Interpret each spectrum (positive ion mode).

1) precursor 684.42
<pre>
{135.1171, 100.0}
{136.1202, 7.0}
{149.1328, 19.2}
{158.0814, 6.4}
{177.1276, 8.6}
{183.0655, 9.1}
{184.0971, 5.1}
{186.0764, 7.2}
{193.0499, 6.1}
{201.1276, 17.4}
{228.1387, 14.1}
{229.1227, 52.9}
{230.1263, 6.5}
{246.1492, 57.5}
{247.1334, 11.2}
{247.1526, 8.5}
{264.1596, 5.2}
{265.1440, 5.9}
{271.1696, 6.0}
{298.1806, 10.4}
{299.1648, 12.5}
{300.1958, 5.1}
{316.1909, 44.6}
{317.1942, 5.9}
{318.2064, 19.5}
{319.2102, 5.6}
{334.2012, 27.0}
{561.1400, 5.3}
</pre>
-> Unknown. Observed at 2330 s.

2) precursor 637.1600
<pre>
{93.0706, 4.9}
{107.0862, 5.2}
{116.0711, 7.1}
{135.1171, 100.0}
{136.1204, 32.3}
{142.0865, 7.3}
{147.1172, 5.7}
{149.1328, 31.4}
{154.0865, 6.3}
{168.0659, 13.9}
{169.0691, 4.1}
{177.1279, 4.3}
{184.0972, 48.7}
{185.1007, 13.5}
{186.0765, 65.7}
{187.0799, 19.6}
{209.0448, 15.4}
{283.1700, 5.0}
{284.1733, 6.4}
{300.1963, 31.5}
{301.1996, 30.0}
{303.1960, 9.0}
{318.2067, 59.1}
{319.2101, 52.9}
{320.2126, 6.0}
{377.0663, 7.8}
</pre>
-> Small ions: 147.1172 C11H15+, 116.0711 C5H10NO2+, 107.0862 C8H11+. Observed at 2330 s.

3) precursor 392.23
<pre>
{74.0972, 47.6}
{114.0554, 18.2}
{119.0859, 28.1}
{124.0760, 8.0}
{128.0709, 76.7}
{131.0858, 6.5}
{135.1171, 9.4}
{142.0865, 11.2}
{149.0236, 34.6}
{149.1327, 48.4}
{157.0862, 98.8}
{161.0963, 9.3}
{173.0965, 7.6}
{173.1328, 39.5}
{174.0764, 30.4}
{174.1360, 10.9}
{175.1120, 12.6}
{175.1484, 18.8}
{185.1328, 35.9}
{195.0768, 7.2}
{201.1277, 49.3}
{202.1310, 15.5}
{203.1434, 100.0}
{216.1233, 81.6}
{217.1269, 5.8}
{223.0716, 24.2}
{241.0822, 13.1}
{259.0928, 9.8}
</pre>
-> Small ions: 173.1328 C13H17+, 131.0858 C10H11+, 128.0709 C6H10NO2+, 124.0760 C7H10NO+, 119.0859 C9H11+, 114.0554 C5H8NO2+, 74.0972 C4H12N+. Observed at 2330 s.

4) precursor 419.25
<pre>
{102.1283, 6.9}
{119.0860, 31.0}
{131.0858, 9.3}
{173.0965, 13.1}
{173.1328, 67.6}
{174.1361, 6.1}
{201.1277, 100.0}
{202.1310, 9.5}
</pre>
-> Small ions: 173.1328 C13H17+, 131.0858 C10H11+, 119.0860 C9H11+, 102.1283 C6H16N+. Observed at 2332 s.

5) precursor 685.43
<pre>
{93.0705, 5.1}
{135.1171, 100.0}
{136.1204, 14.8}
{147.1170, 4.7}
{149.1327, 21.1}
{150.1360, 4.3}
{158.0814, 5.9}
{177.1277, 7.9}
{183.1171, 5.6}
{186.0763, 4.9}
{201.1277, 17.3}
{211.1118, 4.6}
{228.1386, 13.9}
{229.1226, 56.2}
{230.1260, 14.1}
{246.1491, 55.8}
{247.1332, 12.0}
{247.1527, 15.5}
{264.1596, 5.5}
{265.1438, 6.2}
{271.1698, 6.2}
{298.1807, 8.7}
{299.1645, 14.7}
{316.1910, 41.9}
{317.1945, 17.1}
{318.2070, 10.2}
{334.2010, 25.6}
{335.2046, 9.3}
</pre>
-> Small ions: 93.0705 C7H9+. Observed at 2332 s.

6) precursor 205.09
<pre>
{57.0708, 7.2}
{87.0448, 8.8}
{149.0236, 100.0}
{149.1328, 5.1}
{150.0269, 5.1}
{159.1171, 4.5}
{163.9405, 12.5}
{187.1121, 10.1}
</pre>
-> Small ions: 87.0448 C4H7O2+, 57.0708 C4H9+. Observed at 2333 s.

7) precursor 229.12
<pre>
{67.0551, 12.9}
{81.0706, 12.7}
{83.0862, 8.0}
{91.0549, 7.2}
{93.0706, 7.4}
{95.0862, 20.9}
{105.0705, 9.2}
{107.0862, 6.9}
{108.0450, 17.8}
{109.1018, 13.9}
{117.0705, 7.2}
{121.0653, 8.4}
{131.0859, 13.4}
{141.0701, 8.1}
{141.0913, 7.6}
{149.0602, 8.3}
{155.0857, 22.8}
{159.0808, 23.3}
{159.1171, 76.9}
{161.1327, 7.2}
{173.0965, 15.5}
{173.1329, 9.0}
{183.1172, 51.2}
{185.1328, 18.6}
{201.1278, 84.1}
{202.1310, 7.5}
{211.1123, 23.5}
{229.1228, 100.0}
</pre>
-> Small ions: 173.1329 C13H17+, 161.1327 C12H17+, 159.1171 C12H15+, 155.0857 C12H11+, 131.0859 C10H11+, 121.0653 C8H9O+, 117.0705 C9H9+, 109.1018 C8H13+, 108.0450 C6H6NO+, 107.0862 C8H11+, 105.0705 C8H9+, 95.0862 C7H11+, 93.0706 C7H9+, 91.0549 C7H7+, 83.0862 C6H11+, 81.0706 C6H9+, 67.0551 C5H7+. Observed at 2333 s.

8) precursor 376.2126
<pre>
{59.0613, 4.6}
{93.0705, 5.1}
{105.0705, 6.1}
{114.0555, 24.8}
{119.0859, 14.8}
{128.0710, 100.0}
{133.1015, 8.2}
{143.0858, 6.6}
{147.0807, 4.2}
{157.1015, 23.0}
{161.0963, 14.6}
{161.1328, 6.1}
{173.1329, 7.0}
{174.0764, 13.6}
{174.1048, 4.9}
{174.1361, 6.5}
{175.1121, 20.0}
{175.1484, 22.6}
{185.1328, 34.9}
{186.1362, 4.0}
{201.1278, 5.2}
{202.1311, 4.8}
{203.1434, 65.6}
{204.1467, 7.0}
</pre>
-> Small ions: 173.1329 C13H17+, 161.1328 C12H17+, 157.1015 C12H13+, 143.0858 C11H11+, 133.1015 C10H13+, 128.0710 C6H10NO2+, 119.0859 C9H11+, 114.0555 C5H8NO2+, 105.0705 C8H9+, 93.0705 C7H9+. Observed at 2334 s.

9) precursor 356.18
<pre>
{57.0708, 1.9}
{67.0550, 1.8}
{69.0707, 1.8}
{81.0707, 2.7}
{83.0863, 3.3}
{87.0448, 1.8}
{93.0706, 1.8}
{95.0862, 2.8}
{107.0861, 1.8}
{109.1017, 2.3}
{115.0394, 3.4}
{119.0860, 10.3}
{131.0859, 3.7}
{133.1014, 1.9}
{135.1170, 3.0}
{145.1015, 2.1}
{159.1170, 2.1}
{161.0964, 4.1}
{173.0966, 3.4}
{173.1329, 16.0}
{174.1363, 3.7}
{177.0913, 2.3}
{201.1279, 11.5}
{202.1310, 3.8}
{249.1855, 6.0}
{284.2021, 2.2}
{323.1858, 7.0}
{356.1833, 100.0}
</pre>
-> Small ions: 173.1329 C13H17+, 159.1170 C12H15+, 145.1015 C11H13+, 133.1014 C10H13+, 131.0859 C10H11+, 119.0860 C9H11+, 115.0394 C5H7O3+, 109.1017 C8H13+, 107.0861 C8H11+, 95.0862 C7H11+, 93.0706 C7H9+, 87.0448 C4H7O2+, 83.0863 C6H11+, 81.0707 C6H9+, 69.0707 C5H9+, 67.0550 C5H7+, 57.0708 C4H9+. Observed at 2335 s.

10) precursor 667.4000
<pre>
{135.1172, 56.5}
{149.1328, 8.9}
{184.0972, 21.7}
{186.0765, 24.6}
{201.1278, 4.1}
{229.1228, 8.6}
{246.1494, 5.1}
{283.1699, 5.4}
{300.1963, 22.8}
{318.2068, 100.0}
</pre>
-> Unassigned. Observed at 2336 s.

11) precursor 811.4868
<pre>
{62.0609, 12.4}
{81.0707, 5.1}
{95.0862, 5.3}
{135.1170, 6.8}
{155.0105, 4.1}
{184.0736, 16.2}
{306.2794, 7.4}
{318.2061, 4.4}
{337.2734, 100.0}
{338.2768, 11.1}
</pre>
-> Small ions: 95.0862 C7H11+, 81.0707 C6H9+, 62.0609 C2H8NO+. Observed at 2338 s.

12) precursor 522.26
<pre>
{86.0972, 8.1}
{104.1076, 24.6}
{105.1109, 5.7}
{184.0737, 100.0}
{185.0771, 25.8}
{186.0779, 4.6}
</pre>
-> Small ions: 104.1076 C5H14NO+, 86.0972 C5H12N+. Often a marker: 104.1076 (choline); isomers are possible. Observed at 2339 s.

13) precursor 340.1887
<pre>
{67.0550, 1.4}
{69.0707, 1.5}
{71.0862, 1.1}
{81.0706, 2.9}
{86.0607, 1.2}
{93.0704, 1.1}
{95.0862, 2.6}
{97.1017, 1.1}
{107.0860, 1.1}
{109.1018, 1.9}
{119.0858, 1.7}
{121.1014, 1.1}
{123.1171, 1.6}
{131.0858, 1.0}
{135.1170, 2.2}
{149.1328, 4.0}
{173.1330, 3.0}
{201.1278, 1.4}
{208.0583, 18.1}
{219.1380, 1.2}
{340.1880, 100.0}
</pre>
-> Small ions: 173.1330 C13H17+, 131.0858 C10H11+, 123.1171 C9H15+, 121.1014 C9H13+, 119.0858 C9H11+, 109.1018 C8H13+, 107.0860 C8H11+, 97.1017 C7H13+, 95.0862 C7H11+, 93.0704 C7H9+, 86.0607 C4H8NO+, 81.0706 C6H9+, 71.0862 C5H11+, 69.0707 C5H9+, 67.0550 C5H7+. Observed at 2340 s.

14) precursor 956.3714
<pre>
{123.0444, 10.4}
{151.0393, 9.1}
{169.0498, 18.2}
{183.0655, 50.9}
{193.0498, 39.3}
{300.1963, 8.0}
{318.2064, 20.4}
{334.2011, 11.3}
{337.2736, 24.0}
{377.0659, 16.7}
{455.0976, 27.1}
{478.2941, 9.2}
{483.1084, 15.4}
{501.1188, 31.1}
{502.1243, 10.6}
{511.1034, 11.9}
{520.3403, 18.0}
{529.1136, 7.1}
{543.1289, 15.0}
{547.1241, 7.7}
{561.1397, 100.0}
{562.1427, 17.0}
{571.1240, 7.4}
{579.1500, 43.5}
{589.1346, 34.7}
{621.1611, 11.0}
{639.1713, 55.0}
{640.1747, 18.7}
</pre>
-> Small ions: 123.0444 C7H7O2+. Observed at 2341 s.

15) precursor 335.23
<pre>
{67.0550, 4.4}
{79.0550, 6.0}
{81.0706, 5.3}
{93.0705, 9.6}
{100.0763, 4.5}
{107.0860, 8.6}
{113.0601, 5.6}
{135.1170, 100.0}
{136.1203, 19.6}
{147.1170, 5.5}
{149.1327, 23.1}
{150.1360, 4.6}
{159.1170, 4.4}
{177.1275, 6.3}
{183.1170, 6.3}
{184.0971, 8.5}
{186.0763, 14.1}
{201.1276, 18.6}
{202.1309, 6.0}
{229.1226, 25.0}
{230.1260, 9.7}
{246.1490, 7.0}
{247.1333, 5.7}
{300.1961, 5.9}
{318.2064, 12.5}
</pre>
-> Small ions: 113.0601 C6H9O2+, 107.0860 C8H11+, 93.0705 C7H9+, 81.0706 C6H9+, 79.0550 C6H7+. Observed at 2342 s.

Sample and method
Organism or sample type: Aspergillus aculeatus
Acquired on: Q Exactive
Project: FAC-MS A terreus
Accession: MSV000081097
